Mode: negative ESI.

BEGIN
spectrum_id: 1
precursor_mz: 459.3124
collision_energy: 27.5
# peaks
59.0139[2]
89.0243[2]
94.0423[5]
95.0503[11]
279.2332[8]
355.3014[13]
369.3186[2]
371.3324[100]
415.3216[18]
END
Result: Ion formula probably C28H43O5-.
Annotated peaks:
- 415.3216 = C27H43O3- loss of CO2
- 371.3324 = C26H43O- loss of C2O4
- 355.3014 = C25H39O-
- 279.2332 = C18H31O2-
- 95.0503 = C6H7O-

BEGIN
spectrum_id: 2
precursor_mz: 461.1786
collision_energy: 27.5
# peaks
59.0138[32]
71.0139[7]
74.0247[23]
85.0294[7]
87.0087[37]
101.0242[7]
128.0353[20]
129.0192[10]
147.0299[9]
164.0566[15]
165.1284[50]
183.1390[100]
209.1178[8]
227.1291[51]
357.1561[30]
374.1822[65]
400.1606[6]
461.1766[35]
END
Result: Low-mass fragments fit 165.1284 C11H17O-, 128.0353 C5H6NO3-, 101.0242 C4H5O3-, 87.0087 C3H3O3-, 85.0294 C4H5O2-, 74.0247 C2H4NO2-, 71.0139 C3H3O2-, 59.0138 C2H3O2-. Tentative formulas, best first: C19H29N2O11- (score 0.23, explains 97%).

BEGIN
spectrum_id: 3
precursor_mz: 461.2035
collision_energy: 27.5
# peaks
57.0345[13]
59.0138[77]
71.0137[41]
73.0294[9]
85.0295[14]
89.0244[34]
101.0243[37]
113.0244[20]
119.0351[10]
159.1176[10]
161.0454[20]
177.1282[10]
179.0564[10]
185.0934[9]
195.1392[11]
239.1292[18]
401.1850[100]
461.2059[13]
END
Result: Ion formula C21H33O11-; adduct and structure open.
Annotated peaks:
- 461.2059 = precursor
- 239.1292 = C13H19O4-
- 195.1392 = C12H19O2-
- 179.0564 = C6H11O6-
- 177.1282 = C12H17O-
- 161.0454 = C6H9O5-
- 159.1176 = C12H15-
- 119.0351 = C4H7O4-
- 113.0244 = C5H5O3-
- 101.0243 = C4H5O3-
- 89.0244 = C3H5O3-
- 85.0295 = C4H5O2-
- 73.0294 = C3H5O2-
- 71.0137 = C3H3O2-
- 59.0138 = C2H3O2-
- 57.0345 = C3H5O-

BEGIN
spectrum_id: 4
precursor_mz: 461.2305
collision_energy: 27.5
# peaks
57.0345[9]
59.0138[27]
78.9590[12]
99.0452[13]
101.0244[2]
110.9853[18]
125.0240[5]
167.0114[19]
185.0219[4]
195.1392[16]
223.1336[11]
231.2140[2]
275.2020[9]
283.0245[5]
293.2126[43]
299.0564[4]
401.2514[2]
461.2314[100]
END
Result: Tentative formulas, best first: C22H38O8P- (score 0.84, explains 80%). If right, neutral C22H39O8P, [M-H]-. Assuming C22H38O8P-: assigned ions: 293.2126 C18H29O3-, 275.2020 C18H27O2-, 223.1336 C13H19O3-, 195.1392 C12H19O2-, 185.0219 C4H10O6P-, 167.0114 C4H8O5P-, 125.0240 C6H5O3-, 110.9853 CH4O4P-, 101.0244 C4H5O3-, 99.0452 C5H7O2-, 78.9590 O3P-, 59.0138 C2H3O2-, 57.0345 C3H5O-.

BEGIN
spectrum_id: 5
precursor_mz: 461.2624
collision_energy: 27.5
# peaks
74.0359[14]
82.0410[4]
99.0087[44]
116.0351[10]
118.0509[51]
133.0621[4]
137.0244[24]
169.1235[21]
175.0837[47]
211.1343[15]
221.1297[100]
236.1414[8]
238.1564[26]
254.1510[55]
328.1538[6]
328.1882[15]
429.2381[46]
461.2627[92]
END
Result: Precursor loses CH4O to 429.2381. Low-mass fragments fit 169.1235 C10H17O2-, 118.0509 C4H8NO3-, 116.0351 C4H6NO3-, 99.0087 C4H3O3-.

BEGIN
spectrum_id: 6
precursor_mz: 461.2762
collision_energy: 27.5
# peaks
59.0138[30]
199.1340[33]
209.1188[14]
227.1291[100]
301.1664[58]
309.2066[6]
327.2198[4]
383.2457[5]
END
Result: Tentative formulas, best first: C23H41O9- (score 0.82, explains 86%); C24H45O4S2- (score 0.11, explains 90%). Assuming C23H41O9-: fragment formulas: 383.2457 C21H35O6-, 309.2066 C18H29O4-, 301.1664 C15H25O6-, 227.1291 C12H19O4-, 209.1188 C12H17O3-, 199.1340 C11H19O3-, 59.0138 C2H3O2-.

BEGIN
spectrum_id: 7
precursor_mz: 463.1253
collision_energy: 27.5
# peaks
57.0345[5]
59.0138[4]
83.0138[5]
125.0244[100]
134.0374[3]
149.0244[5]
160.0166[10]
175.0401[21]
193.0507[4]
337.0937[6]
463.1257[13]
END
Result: C22H23O11-; most likely C22H24O11 as [M-H]-. No structure assigned.
Annotated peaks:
- 463.1257 = precursor
- 337.0937 = C16H17O8-
- 193.0507 = C10H9O4-
- 175.0401 = C10H7O3-
- 149.0244 = C8H5O3-
- 125.0244 = C6H5O3-
- 83.0138 = C4H3O2-
- 57.0345 = C3H5O-
Chance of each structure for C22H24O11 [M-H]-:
- 0.17 COc1cc(C=CC(=O)OCC2OC(Oc3c(C)occc3=O)C(O)C(O)C2O)ccc1O
- 0.07 COc1cc(C=CC(=O)OCC2OC(Oc3cc(O)cc(O)c3)C(O)C(O)C2O)ccc1O
- 0.76 something else

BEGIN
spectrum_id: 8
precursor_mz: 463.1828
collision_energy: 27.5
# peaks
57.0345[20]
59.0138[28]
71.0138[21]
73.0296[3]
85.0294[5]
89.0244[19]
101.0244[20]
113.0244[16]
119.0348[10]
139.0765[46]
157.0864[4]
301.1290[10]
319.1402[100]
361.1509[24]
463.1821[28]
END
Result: Ion formula probably C20H31O12-.
Annotated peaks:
- 463.1821 = precursor
- 361.1509 = C16H25O9-
- 319.1402 = C14H23O8-
- 301.1290 = C14H21O7-
- 139.0765 = C8H11O2-
- 119.0348 = C4H7O4-
- 113.0244 = C5H5O3-
- 101.0244 = C4H5O3-
- 89.0244 = C3H5O3-
- 85.0294 = C4H5O2-
- 71.0138 = C3H3O2-
- 59.0138 = C2H3O2-
- 57.0345 = C3H5O-

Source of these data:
Organism listed for the study: Astragalus membranaceus
Acquired on: Q Exactive
Dataset: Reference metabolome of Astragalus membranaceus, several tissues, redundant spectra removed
